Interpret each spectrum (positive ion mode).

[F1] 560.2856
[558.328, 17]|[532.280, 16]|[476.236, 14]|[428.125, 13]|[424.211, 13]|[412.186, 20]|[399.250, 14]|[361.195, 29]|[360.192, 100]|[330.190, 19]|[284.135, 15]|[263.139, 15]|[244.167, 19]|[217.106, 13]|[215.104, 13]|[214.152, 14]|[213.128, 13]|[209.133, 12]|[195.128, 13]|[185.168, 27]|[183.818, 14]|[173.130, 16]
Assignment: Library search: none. No formula scored well. Retention time: 3.8 min.

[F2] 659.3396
[657.330, 11]|[565.136, 12]|[489.245, 12]|[457.090, 12]|[441.250, 14]|[415.236, 18]|[392.175, 22]|[329.187, 17] C19H25N2O3+|[321.179, 11]|[275.061, 10]|[246.115, 13]|[245.114, 100]|[229.167, 12]|[218.773, 13]|[217.135, 31] C13H17N2O+|[217.082, 15]|[199.183, 14]|[176.117, 12]|[171.111, 16]|[132.082, 12]|[131.118, 11] C6H15N2O+|[130.100, 11]
Assignment: [M+H]+ of C32H46N6O9; probably CC(NC(=O)C(N)C(C)C)C(=O)N1CCCC1C(=O)NC(Cc1ccccc1)C(=O)N1CCCC1C(=O)NC(CCC(=O)O)C(=O)O or a near isomer. A better scan would help confirm this. (p = 0.70). Retention time: 3.5 min.
Candidates for C32H46N6O9 [M+H]+, with the chance of each: CC(NC(=O)C(N)C(C)C)C(=O)N1CCCC1C(=O)NC(Cc1ccccc1)C(=O)N1CCCC1C(=O)NC(CCC(=O)O)C(=O)O (0.70); none of these (0.30)

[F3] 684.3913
[681.321, 41]|[427.289, 20]|[417.210, 17]|[406.235, 16] C21H32N3O5+|[370.196, 17]|[356.220, 66]|[329.184, 16]|[328.218, 20] C11H30N5O6+|[312.198, 16]|[244.137, 34]|[243.135, 76]|[231.111, 21]|[230.115, 100]|[229.113, 24] C5H17N4O6+|[213.089, 50] C10H9N6+|[185.168, 26]|[173.124, 16]|[161.012, 18]|[133.062, 19] C4H9N2O3+|[129.107, 17]|[107.956, 21]|[86.065, 16]
Assignment: C31H54N7O10+; most likely C31H53N7O10 as [M+H]+. No structure assigned. A better scan would help confirm this. (p = 0.80). Retention time: 3.5 min.

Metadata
Species named by the depositors: Homo sapiens
Instrument: maXis
Preparation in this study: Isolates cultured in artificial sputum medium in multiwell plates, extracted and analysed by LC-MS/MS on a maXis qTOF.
Medium: artificial sputum medium
Material: culture
Project: CF Strains ASM Media
Repository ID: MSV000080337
